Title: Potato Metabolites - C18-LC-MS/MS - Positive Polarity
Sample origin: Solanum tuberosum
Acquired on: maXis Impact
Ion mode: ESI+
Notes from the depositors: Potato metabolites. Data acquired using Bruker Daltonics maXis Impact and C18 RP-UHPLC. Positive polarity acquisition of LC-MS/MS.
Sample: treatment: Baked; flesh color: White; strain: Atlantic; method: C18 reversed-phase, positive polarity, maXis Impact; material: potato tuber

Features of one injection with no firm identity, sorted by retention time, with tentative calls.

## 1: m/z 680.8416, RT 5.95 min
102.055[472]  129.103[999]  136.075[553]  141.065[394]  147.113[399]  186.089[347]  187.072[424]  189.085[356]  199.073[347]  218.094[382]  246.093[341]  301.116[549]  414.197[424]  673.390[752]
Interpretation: Fragments with one fitting formula: 141.065 C6H9N2O2+, 102.055 C4H8NO2+. No formula scored well. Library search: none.

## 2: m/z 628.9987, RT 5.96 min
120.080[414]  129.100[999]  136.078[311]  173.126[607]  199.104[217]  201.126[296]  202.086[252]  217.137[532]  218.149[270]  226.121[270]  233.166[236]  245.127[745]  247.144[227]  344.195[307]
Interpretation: No formula scored well. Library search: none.

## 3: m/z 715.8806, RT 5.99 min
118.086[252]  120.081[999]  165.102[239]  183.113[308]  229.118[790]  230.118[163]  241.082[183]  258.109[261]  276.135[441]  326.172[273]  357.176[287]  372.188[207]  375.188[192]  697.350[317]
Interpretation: Fragments with one fitting formula: 118.086 C5H12NO2+. No formula scored well. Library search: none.

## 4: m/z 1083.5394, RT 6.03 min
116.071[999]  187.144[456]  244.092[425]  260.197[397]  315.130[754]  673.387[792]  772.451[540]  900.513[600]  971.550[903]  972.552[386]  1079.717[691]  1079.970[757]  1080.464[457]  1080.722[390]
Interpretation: Fragments with one fitting formula: 116.071 C5H10NO2+. No formula scored well. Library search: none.

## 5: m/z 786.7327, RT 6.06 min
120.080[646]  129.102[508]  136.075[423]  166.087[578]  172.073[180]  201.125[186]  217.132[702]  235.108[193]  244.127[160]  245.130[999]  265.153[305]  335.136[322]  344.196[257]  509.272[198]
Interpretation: No formula scored well. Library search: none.

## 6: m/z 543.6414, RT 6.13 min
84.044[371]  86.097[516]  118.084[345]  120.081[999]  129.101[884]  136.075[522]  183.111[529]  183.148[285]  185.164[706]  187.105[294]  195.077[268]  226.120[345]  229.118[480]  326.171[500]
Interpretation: Fragments with one fitting formula: 86.097 C5H12N+, 84.044 C4H6NO+. Possible markers: 86.097 (leucine or isoleucine immonium), 84.044 (glutamate or glutamine fragment). No formula scored well. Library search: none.

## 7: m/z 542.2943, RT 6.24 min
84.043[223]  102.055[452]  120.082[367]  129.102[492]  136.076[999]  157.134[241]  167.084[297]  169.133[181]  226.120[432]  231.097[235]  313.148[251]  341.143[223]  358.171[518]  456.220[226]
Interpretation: Fragments with one fitting formula: 102.055 C4H8NO2+. No formula scored well. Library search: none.

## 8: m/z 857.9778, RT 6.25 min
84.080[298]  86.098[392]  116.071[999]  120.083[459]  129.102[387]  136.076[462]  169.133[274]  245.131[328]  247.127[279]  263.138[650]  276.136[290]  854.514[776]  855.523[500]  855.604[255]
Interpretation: Fragments with one fitting formula: 136.076 C8H10NO+, 116.071 C5H10NO2+, 84.080 C5H10N+. Possible markers: 136.076 (tyrosine immonium), 84.080 (lysine or pipecolate immonium). No formula scored well. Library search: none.

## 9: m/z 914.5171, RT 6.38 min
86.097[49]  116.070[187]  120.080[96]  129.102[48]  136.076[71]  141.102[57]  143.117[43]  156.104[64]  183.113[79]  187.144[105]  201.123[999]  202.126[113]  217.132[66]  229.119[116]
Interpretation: Tentative composition C53H68N7O7+. (p = 0.53).
Peaks: 86.097 C5H12N+; 116.070 C5H10NO2+; 136.076 C8H10NO+; 141.102 C7H13N2O+; 143.117 C7H15N2O+; 183.113 C9H15N2O2+; 187.144 C9H19N2O2+; 201.123 C9H17N2O3+

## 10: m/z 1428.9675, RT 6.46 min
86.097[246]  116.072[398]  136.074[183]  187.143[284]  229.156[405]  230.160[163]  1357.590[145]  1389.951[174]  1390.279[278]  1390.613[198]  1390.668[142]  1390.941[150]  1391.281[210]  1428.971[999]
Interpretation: Fragments with one fitting formula: 116.072 C5H10NO2+, 86.097 C5H12N+. Possible markers: 86.097 (leucine or isoleucine immonium). No formula scored well. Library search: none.

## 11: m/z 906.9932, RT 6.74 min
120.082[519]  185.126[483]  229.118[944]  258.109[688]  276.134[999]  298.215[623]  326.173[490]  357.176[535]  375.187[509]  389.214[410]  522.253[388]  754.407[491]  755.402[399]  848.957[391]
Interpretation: No formula scored well. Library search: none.

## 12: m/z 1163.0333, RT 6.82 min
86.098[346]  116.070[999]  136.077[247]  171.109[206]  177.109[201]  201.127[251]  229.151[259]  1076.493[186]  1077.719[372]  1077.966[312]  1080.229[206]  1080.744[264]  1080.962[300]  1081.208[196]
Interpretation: Fragments with one fitting formula: 116.070 C5H10NO2+. No formula scored well. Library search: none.

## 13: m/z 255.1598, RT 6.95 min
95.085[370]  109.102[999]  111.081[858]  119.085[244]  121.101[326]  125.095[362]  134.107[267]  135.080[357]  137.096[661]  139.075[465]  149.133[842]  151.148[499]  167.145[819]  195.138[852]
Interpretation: Ion C14H23O4+, likely [M+H]+ of C14H22O4; structure open. (p = 0.88).
Peaks: 95.085 C7H11+ loss of C7H12O4; 109.102 C8H13+ loss of C6H10O4; 111.081 C7H11O+ loss of C7H12O3; 119.085 C9H11+ loss of C5H12O4; 121.101 C9H13+ loss of C5H10O4; 125.095 C8H13O+ loss of C6H10O3; 135.080 C9H11O+ loss of C5H12O3; 137.096 C9H13O+ loss of C5H10O3; 139.075 C8H11O2+ loss of C6H12O2; 149.133 C11H17+ loss of C3H6O4; 151.148 C11H19+ loss of C3H4O4; 195.138 C12H19O2+ loss of C2H4O2

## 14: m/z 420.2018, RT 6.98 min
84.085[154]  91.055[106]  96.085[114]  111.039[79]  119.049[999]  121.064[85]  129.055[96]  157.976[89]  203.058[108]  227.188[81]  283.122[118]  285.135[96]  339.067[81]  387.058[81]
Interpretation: Tentative composition C22H30NO7+. (p = 0.55).
Peaks: 91.055 C7H7+; 119.049 C8H7O+; 121.064 C8H9O+; 129.055 C6H9O3+; 203.058 C11H9NO3+•; 283.122 C17H17NO3+•

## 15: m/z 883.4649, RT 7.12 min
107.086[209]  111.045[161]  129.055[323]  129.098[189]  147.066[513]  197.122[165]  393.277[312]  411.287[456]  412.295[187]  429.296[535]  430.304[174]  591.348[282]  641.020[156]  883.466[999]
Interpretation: Tentative composition C45H71O17+. Likely class: Steroids and steroid derivatives. (p = 0.56).
Peaks: 107.086 C8H11+; 129.055 C6H9O3+; 147.066 C6H11O4+; 393.277 C27H37O2+; 411.287 C27H39O3+; 412.295 C27H40O3+•; 430.304 C27H42O4+•; 591.348 C33H51O9+; 883.466 precursor

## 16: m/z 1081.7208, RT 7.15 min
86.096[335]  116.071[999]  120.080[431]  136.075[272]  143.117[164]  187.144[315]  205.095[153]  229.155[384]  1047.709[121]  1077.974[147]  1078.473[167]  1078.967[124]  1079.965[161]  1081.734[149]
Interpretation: Fragments with one fitting formula: 116.071 C5H10NO2+, 86.096 C5H12N+. Possible markers: 86.096 (leucine or isoleucine immonium). No formula scored well. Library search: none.

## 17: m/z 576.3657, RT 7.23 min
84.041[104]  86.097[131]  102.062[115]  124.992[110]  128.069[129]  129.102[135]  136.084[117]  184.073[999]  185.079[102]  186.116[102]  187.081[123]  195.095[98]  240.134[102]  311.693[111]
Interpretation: Fragments with one fitting formula: 86.097 C5H12N+. No formula scored well. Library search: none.

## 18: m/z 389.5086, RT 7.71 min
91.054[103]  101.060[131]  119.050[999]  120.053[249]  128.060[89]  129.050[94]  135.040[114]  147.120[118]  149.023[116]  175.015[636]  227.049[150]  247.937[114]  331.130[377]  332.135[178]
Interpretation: Fragments with one fitting formula: 91.054 C7H7+. No formula scored well. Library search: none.

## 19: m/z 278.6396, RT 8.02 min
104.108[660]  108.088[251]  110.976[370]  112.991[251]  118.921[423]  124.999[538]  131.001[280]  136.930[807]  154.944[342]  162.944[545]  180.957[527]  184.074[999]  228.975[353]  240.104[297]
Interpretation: No formula scored well. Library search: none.

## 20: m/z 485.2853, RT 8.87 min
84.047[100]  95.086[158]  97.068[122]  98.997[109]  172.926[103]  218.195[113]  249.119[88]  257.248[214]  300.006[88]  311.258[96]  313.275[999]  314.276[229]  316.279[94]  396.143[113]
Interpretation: Probably LPG 16:0, C22H45O9P, as [M+H]+. (p = 0.74).
Peaks: 95.086 C7H11+; 257.248 C16H33O2+; 311.258 C19H35O3+ loss of C3H11O6P; 313.275 C19H37O3+ loss of C3H9O6P

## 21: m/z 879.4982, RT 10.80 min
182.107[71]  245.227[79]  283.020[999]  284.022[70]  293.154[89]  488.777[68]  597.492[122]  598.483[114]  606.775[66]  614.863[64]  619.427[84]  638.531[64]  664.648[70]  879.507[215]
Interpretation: Ion C45H77NaO13P+, likely [M+Na]+ of C45H77O13P; structure open. (p = 0.74).
Peaks: 245.227 C18H29+; 293.154 C20H21O2+; 879.507 precursor

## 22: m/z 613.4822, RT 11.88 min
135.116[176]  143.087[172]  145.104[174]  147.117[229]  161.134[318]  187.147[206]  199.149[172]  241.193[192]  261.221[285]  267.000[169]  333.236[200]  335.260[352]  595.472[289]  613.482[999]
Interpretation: Ion C39H65O5+, likely [M+H]+ of C39H64O5; structure open.

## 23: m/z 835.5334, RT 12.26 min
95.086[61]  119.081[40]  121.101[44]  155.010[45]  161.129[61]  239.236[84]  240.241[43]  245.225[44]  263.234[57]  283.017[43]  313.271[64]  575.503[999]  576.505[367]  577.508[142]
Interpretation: Ion C43H80O13P+, likely [M+H]+ of C43H79O13P; structure open. Likely class: Glycerophospholipids. (p = 0.74).
Peaks: 95.086 C7H11+; 121.101 C9H13+; 155.010 C3H8O5P+; 239.236 C16H31O+; 245.225 C18H29+; 283.017 C15H8O4P+; 575.503 C37H67O4+

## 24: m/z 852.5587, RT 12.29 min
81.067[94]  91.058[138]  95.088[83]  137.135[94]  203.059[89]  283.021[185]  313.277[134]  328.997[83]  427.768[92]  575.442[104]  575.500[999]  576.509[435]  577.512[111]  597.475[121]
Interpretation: Tentative composition C43H83NO13P+. (p = 0.74).
Peaks: 283.021 C8H12O9P+; 313.277 C22H35N+•; 575.442 C32H64O6P+; 575.500 C37H67O4+; 597.475 C35H65O7+

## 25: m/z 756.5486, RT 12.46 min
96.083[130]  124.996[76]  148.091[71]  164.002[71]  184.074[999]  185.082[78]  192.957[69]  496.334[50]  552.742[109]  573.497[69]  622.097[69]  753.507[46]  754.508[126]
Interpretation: Probably PC 34:3, C42H78NO8P, as [M+H]+. (p = 0.76).
Peaks: 184.074 C5H15NO4P+
